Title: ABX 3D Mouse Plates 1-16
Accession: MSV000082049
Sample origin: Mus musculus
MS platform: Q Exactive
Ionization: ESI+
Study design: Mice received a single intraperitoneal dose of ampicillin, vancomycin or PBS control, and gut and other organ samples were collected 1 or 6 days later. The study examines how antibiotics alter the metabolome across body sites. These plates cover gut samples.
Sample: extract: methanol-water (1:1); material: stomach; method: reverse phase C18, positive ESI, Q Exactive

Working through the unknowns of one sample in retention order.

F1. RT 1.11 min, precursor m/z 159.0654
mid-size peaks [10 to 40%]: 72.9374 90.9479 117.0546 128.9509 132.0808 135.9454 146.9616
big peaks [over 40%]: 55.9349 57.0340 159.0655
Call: Best ion formula, uncertain: C7H11O4+.

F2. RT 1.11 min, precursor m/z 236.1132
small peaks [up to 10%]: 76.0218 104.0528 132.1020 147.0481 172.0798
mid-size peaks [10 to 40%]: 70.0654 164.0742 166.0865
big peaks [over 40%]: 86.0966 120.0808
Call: Composition C9H18NO6+; not identified further. A better scan would help confirm this.

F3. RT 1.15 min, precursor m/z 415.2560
small peaks [up to 10%]: 84.0443 [C4H6NO+] 84.0809 [C5H10N+] 129.1021 [C6H13N2O+] 183.1507 211.1448 [C11H19N2O2+]
mid-size peaks [10 to 40%]: 72.0811 [C4H10N+]
big peaks [over 40%]: 70.0655 [C4H8N+] 86.0966 [C5H12N+] 169.1337 [C9H17N2O+] 197.1288 [C10H17N2O2+]
Call: Ion C19H35N4O6+, likely [M+H]+ of C19H34N4O6; structure open.

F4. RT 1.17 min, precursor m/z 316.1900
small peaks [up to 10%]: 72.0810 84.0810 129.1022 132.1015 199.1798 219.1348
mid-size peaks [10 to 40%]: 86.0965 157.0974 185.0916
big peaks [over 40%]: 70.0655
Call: Candidate ion formulas, none certain: C19H26NO3+, score 0.68. The first would be C19H25NO3 as [M+H]+. Assuming C19H26NO3+: fragments: 86.0965 C5H12N+, 84.0810 C5H10N+, 70.0655 C4H8N+. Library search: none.

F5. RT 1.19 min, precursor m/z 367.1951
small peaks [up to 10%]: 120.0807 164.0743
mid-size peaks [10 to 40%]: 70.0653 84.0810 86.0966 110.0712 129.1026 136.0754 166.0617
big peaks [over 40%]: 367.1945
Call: Low-mass fragments fit 129.1026 C6H13N2O+, 120.0807 C8H10N+, 110.0712 C5H8N3+, 86.0966 C5H12N+, 84.0810 C5H10N+, 70.0653 C4H8N+. Possible markers: 120.0807 (phenylalanine immonium), 110.0712 (histidine immonium), 86.0966 (leucine or isoleucine immonium). No formula scored well. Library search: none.

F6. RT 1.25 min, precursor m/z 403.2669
mid-size peaks [10 to 40%]: 74.0604 [C3H8NO+] 84.0810 [C5H10N+] 115.0867 [C5H11N2O+] 241.1300 [C10H17N4O3+] 243.1336 [C11H19N2O4+] 285.1924 [C13H25N4O3+]
big peaks [over 40%]: 70.0655 [C4H8N+] 86.0966 [C5H12N+] 129.1024 [C6H13N2O+] 403.2680 [C17H35N6O5+ precursor]
Call: Best ion formula, uncertain: C17H35N6O5+. Another ion of the same compound would help confirm this.

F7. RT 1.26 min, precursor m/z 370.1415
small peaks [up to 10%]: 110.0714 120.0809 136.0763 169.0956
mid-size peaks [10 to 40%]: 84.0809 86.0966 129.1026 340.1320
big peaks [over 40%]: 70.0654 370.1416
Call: Mass differences fit CH2O to 340.1320. Low-mass fragments fit 136.0763 C8H10NO+, 129.1026 C6H13N2O+, 120.0809 C8H10N+, 110.0714 C5H8N3+, 86.0966 C5H12N+, 84.0809 C5H10N+, 70.0654 C4H8N+. Possible markers: 136.0763 (tyrosine immonium), 120.0809 (phenylalanine immonium), 110.0714 (histidine immonium). No formula scored well. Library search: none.

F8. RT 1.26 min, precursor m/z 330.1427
small peaks [up to 10%]: 72.0813 [C4H10N+] 84.0811 [C5H10N+] 120.0814 [C8H10N+] 230.0849 239.0880 263.9894
mid-size peaks [10 to 40%]: 70.0655 [C4H8N+] 86.0965 [C5H12N+] 129.1020 [C6H13N2O+]
big peaks [over 40%]: 330.1422 [C15H21N3NaO4+ precursor]
Call: Ion C15H21N3NaO4+, likely [M+Na]+ of C15H21N3O4; structure open. Another ion of the same compound would help confirm this.

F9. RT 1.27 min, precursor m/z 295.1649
small peaks [up to 10%]: 69.0702 [C5H9+] 70.0656 84.0445 [C4H6NO+] 165.0549 166.0868 [C9H12NO2+] 182.0818 [C9H12NO3+]
mid-size peaks [10 to 40%]: 120.0810 [C8H10N+] 136.0759 [C8H10NO+]
big peaks [over 40%]: 86.0966 [C5H12N+]
Call: [M+H]+ of C15H22N2O4; a weak lead is H-Leu-Tyr-OH, CC(C)CC(N)C(=O)NC(Cc1ccc(O)cc1)C(=O)O or something close to it. Likely class: Carboxylic acids and derivatives.
Ranked candidates for C15H22N2O4 [M+H]+: 0.56 H-Leu-Tyr-OH, CC(C)CC(N)C(=O)NC(Cc1ccc(O)cc1)C(=O)O | 0.11 Ile-Tyr, CCC(C)C(N)C(=O)NC(Cc1ccc(O)cc1)C(=O)O | 0.33 not listed

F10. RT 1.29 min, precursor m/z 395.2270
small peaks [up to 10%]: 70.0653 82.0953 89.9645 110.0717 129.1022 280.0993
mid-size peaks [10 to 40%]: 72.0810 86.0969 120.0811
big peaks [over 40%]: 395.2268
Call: Low-mass fragments fit 129.1022 C6H13N2O+, 120.0811 C8H10N+, 86.0969 C5H12N+, 72.0810 C4H10N+, 70.0653 C4H8N+. Possible markers: 120.0811 (phenylalanine immonium), 86.0969 (leucine or isoleucine immonium), 70.0653 (proline immonium). No formula scored well. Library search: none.

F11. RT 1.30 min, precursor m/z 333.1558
mid-size peaks [10 to 40%]: 84.0445 [C4H6NO+] 86.0967 [C5H12N+] 132.0811 [C9H10N+] 205.0973 [C11H13N2O2+] 316.1301 [C16H18N3O4+]
big peaks [over 40%]: 83.0606 [C4H7N2+] 130.0653 [C9H8N+] 188.0709 [C11H10NO2+] 270.1236 [C15H16N3O2+] 315.1453 [C16H19N4O3+]
Call: [M+H]+ of C16H20N4O4; a weak lead is Glutaminyl-tryptophan, NC(=O)CCC(N)C(=O)NC(Cc1c[nH]c2ccccc12)C(=O)O or something close to it.
Ranked candidates for C16H20N4O4 [M+H]+: 0.65 Glutaminyl-tryptophan, NC(=O)CCC(N)C(=O)NC(Cc1c[nH]c2ccccc12)C(=O)O | 0.04 NC(=O)C(N)CCC(=O)NC(Cc1c[nH]c2ccccc12)C(=O)O | 0.31 not listed

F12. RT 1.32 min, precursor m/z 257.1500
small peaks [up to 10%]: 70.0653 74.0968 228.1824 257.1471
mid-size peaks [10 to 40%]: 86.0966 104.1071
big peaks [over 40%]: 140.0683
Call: Low-mass fragments fit 104.1071 C5H14NO+, 86.0966 C5H12N+, 74.0968 C4H12N+. No formula scored well. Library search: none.

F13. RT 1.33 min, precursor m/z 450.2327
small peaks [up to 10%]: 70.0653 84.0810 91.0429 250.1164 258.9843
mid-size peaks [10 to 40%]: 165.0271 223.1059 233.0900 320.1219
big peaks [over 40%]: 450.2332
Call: Low-mass fragments fit 84.0810 C5H10N+, 70.0653 C4H8N+. Possible markers: 84.0810 (lysine or pipecolate immonium), 70.0653 (proline immonium). No formula scored well. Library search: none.

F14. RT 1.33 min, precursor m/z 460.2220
small peaks [up to 10%]: 129.1021 [C6H13N2O+] 186.0875 [C7H12N3O3+] 212.1644 [C12H22NO2+] 255.1273
mid-size peaks [10 to 40%]: 72.0811 [C4H10N+] 84.0811 [C5H10N+] 86.0965 [C5H12N+] 104.0530 [C4H10NS+]
big peaks [over 40%]: 70.0655 [C4H8N+] 215.1396 [C10H19N2O3+]
Call: Ion C19H34N5O6S+, likely [M+H]+ of C19H33N5O6S; structure open.
Ranked candidates for C19H33N5O6S [M+H]+: 0.14 CSCCC(N)C(=O)NC(CC(N)=O)C(=O)N1CCCC1C(=O)NC(C(=O)O)C(C)C (in silico) | 0.86 not listed

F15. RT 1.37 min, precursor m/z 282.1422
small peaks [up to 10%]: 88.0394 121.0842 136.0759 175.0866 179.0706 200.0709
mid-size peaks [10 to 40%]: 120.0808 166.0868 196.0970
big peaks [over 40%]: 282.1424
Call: Low-mass fragments fit 88.0394 C3H6NO2+. Candidate ion formulas, none certain: C11H21N3NaO4+, score 0.11. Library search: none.

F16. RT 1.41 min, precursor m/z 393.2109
small peaks [up to 10%]: 314.9237 353.0831
mid-size peaks [10 to 40%]: 70.0654 [C4H8N+] 84.0807 [C5H10N+] 129.1021 [C6H13N2O+] 233.1654 [C14H21N2O+] 244.1656 [C11H22N3O3+]
big peaks [over 40%]: 86.0966 [C5H12N+] 120.0809 [C8H10N+] 393.2108 [C17H30N4NaO5+ precursor]
Call: Best ion formula, uncertain: C17H30N4NaO5+. Another ion of the same compound would help confirm this.

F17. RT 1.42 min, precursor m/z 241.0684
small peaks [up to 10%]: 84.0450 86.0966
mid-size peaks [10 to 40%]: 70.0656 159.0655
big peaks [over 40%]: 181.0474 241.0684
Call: Mass differences fit C2H4O2 to 181.0474. Low-mass fragments fit 159.0655 C7H11O4+, 70.0656 C4H8N+. No formula scored well. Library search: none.

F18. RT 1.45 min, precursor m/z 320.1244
small peaks [up to 10%]: 159.0926 [C10H11N2+] 243.0765 [C13H11N2O3+] 285.0865 [C15H13N2O4+]
mid-size peaks [10 to 40%]: 88.0395 [C3H6NO2+] 130.0652 [C9H8N+] 132.0808 [C9H10N+] 143.0453 [C5H7N2O3+] 205.0979 [C11H13N2O2+] 274.1188 [C14H16N3O3+]
big peaks [over 40%]: 188.0708 [C11H10NO2+]
Call: Likely aspartyltryptophan, NC(CC(=O)O)C(=O)NC(Cc1c[nH]c2ccccc12)C(=O)O or a close isomer (C15H17N3O5, [M+H]+).
Ranked candidates for C15H17N3O5 [M+H]+: 0.72 aspartyltryptophan, NC(CC(=O)O)C(=O)NC(Cc1c[nH]c2ccccc12)C(=O)O | 0.03 NC(CC(=O)NC(Cc1c[nH]c2ccccc12)C(=O)O)C(=O)O | 0.25 not listed

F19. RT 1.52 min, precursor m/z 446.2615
small peaks [up to 10%]: 129.1025 [C6H13N2O+] 132.1020 [C6H14NO2+] 341.7700 446.2652 [C19H36N5O7+ precursor]
mid-size peaks [10 to 40%]: 70.0654 [C4H8N+] 86.0967 [C5H12N+] 117.1023 [C5H13N2O+] 211.1092 228.1344 [C10H18N3O3+]
big peaks [over 40%]: 72.0811 [C4H10N+]
Call: Ion C19H36N5O7+, likely [M+H]+ of C19H35N5O7; structure open.

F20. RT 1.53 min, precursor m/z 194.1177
small peaks [up to 10%]: 107.0491 [C7H7O+] 188.9247
mid-size peaks [10 to 40%]: 58.0657 [C3H8N+]
big peaks [over 40%]: 135.0441 [C8H7O2+] 194.1177 [C11H16NO2+ precursor]
Call: Tentatively (4-carboxyphenyl)methyl-trimethylazanium, C[N+](C)(C)Cc1ccc(C(=O)O)cc1 (C11H16NO2, [M]+).
Ranked candidates for C11H16NO2 [M]+: 0.58 (4-carboxyphenyl)methyl-trimethylazanium, C[N+](C)(C)Cc1ccc(C(=O)O)cc1 | 0.06 (3-carboxyphenyl)methyl-trimethylazanium, C[N+](C)(C)Cc1cccc(C(=O)O)c1 | 0.36 not listed

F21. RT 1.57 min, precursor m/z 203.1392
small peaks [up to 10%]: 53.0208 60.9186 70.0654 [C4H8N+] 79.0275 84.0810 [C5H10N+] 102.9218 112.1123 [C7H14N+]
mid-size peaks [10 to 40%]: 143.1177 [C7H15N2O+]
big peaks [over 40%]: 86.0966 [C5H12N+] 146.1180 [C7H16NO2+]
Call: [M+H]+ of C9H18N2O3; a weak lead is methyl (2S)-2-[(2-aminoacetyl)amino]-4-methylpentanoate, COC(=O)C(CC(C)C)NC(=O)CN or something close to it.
Ranked candidates for C9H18N2O3 [M+H]+: 0.65 methyl (2S)-2-[(2-aminoacetyl)amino]-4-methylpentanoate, COC(=O)C(CC(C)C)NC(=O)CN | 0.03 methyl (2S,3S)-2-[(2-aminoacetyl)amino]-3-methylpentanoate, CCC(C)C(NC(=O)CN)C(=O)OC | 0.32 not listed

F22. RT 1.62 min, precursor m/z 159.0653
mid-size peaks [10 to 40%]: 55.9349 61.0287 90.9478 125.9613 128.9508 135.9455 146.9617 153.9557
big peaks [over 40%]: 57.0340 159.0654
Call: Best ion formula, uncertain: C7H11O4+.

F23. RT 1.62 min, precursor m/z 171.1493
small peaks [up to 10%]: 55.0547 130.9666
mid-size peaks [10 to 40%]: 72.0811 [C4H10N+] 83.0857 [C6H11+] 86.0965 [C5H12N+] 148.9772
big peaks [over 40%]: 72.0447 [C3H6NO+] 89.0710 [C3H9N2O+] 171.1494 [C9H19N2O+ precursor]
Call: Ion C9H19N2O+, likely [M+H]+ of C9H18N2O; structure open.
Ranked candidates for C9H18N2O [M+H]+: 0.28 3-Cyclohexyl-1,1-dimethylurea, CN(C)C(=O)NC1CCCCC1 | 0.72 not listed

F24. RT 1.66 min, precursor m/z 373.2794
small peaks [up to 10%]: 72.0810 [C4H10N+] 84.0446 [C4H6NO+] 130.1054 183.1244 [C8H15N4O+] 227.1759 [C12H23N2O2+]
mid-size peaks [10 to 40%]: 70.0655 [C4H8N+] 199.1809 [C11H23N2O+]
big peaks [over 40%]: 84.0810 [C5H10N+] 86.0966 [C5H12N+] 129.1023 [C6H13N2O+]
Call: Ion C18H37N4O4+, likely [M+H]+ of C18H36N4O4; structure open.
Ranked candidates for C18H36N4O4 [M+H]+: 0.08 Lys-Leu-Leu, CC(C)CC(NC(=O)C(CC(C)C)NC(=O)C(N)CCCCN)C(=O)O | 0.04 Lys-Leu-Ile, CCC(C)C(NC(=O)C(CC(C)C)NC(=O)C(N)CCCCN)C(=O)O | 0.04 Lys-Ile-Leu, CCC(C)C(NC(=O)C(N)CCCCN)C(=O)NC(CC(C)C)C(=O)O | 0.04 Lys-Ile-Ile, CCC(C)C(NC(=O)C(NC(=O)C(N)CCCCN)C(C)CC)C(=O)O | 0.80 not listed

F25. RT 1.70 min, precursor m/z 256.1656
small peaks [up to 10%]: 70.0655 84.0446 [C4H6NO+]
mid-size peaks [10 to 40%]: 86.0966 [C5H12N+] 140.0683 146.1176 [C7H16NO2+] 196.1446 [C10H18N3O+] 197.1289 [C10H17N2O2+]
big peaks [over 40%]: 83.0606 [C4H7N2+] 256.1656 [C12H22N3O3+ precursor]
Call: Best ion formula, uncertain: C12H22N3O3+. Another ion of the same compound would help confirm this.

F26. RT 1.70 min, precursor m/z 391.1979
small peaks [up to 10%]: 86.0967 [C5H12N+] 129.1024 [C6H13N2O+] 198.1234 [C9H16N3O2+] 231.1125 [C13H15N2O2+] 391.1973 [C19H27N4O5+ precursor]
mid-size peaks [10 to 40%]: 115.0867 [C5H11N2O+] 120.0808 [C8H10N+] 226.1187 [C10H16N3O3+] 276.1344 [C14H18N3O3+]
big peaks [over 40%]: 70.0655 [C4H8N+]
Call: Likely Pro-Gln-Phe, NC(=O)CCC(NC(=O)C1CCCN1)C(=O)NC(Cc1ccccc1)C(=O)O or a close isomer (C19H26N4O5, [M+H]+).
Ranked candidates for C19H26N4O5 [M+H]+: 0.76 Pro-Gln-Phe, NC(=O)CCC(NC(=O)C1CCCN1)C(=O)NC(Cc1ccccc1)C(=O)O | 0.24 not listed

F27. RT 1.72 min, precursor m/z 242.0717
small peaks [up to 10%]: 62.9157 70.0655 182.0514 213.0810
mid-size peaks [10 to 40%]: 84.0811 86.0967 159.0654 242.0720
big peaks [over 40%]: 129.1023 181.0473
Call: No formula scored well. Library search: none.

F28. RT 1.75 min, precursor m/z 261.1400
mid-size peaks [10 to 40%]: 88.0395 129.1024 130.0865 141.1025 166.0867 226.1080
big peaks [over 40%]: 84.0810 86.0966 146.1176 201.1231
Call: Low-mass fragments fit 146.1176 C7H16NO2+, 141.1025 C7H13N2O+, 130.0865 C6H12NO2+, 129.1024 C6H13N2O+, 88.0395 C3H6NO2+, 86.0966 C5H12N+, 84.0810 C5H10N+. Possible markers: 86.0966 (leucine or isoleucine immonium), 84.0810 (lysine or pipecolate immonium). No formula scored well. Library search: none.

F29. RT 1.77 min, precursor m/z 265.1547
small peaks [up to 10%]: 55.0548 [C4H7+]
mid-size peaks [10 to 40%]: 120.0808 [C8H10N+] 166.0865 [C9H12NO2+]
big peaks [over 40%]: 72.0811 [C4H10N+]
Call: Likely Valylphenylalanine, CC(C)C(N)C(=O)NC(Cc1ccccc1)C(=O)O or a close isomer (C14H20N2O3, [M+H]+).
Ranked candidates for C14H20N2O3 [M+H]+: 0.77 Valylphenylalanine, CC(C)C(N)C(=O)NC(Cc1ccccc1)C(=O)O | 0.23 not listed

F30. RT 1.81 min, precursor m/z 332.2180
small peaks [up to 10%]: 121.0844
mid-size peaks [10 to 40%]: 72.0811 [C4H10N+] 74.0604 [C3H8NO+] 84.0809 [C5H10N+] 86.0966 [C5H12N+] 120.0808 [C8H10N+] 129.1021 [C6H13N2O+] 201.1238 [C9H17N2O3+]
big peaks [over 40%]: 70.0654 [C4H8N+] 173.1287 [C8H17N2O2+]
Call: Ion C15H30N3O5+, likely [M+H]+ of C15H29N3O5; structure open.
Ranked candidates for C15H29N3O5 [M+H]+: 0.22 Thr-Val-Ile, CCC(C)C(NC(=O)C(NC(=O)C(N)C(C)O)C(C)C)C(=O)O | 0.12 Thr-Val-Leu, CC(C)CC(NC(=O)C(NC(=O)C(N)C(C)O)C(C)C)C(=O)O | 0.66 not listed

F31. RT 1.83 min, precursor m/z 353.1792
small peaks [up to 10%]: 60.0452 84.0451 110.0708 [C5H8N3+] 180.0750
mid-size peaks [10 to 40%]: 70.0653 [C4H8N+] 72.0811 [C4H10N+] 120.0810 [C8H10N+] 129.1025
big peaks [over 40%]: 86.0966 [C5H12N+] 353.1795 [C20H25N4S+ precursor]
Call: Best ion formula, uncertain: C20H25N4S+. Another ion of the same compound would help confirm this.

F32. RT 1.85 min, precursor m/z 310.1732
small peaks [up to 10%]: 59.0270 72.0812 [C4H10N+] 84.0810 [C5H10N+] 88.0394 [C3H6NO2+] 110.0713 [C5H8N3+] 129.1018 [C6H13N2O+] 225.8066
mid-size peaks [10 to 40%]: 70.0655 [C4H8N+] 86.0966 [C5H12N+]
big peaks [over 40%]: 310.1733 [C13H25N3NaO4+ precursor]
Call: Best ion formula, uncertain: C13H25N3NaO4+.

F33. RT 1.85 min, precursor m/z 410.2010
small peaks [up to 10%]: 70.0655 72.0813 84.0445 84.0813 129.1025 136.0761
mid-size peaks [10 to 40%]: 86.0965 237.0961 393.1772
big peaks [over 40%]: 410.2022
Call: Mass differences fit C12H20O10 to 86.0965. Candidate ion formulas, none certain: C17H32NO10+, score 0.68. Assuming C17H32NO10+: fragment formulas: 393.1772 C17H29O10+, 237.0961 C9H17O7+. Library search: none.

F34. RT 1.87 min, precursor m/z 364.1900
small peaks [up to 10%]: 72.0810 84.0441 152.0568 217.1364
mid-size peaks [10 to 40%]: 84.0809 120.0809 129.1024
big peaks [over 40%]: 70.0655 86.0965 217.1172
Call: Low-mass fragments fit 129.1024 C6H13N2O+, 120.0809 C8H10N+, 86.0965 C5H12N+, 84.0809 C5H10N+, 84.0441 C4H6NO+, 72.0810 C4H10N+, 70.0655 C4H8N+. Possible markers: 120.0809 (phenylalanine immonium), 86.0965 (leucine or isoleucine immonium), 70.0655 (proline immonium). No formula scored well. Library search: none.
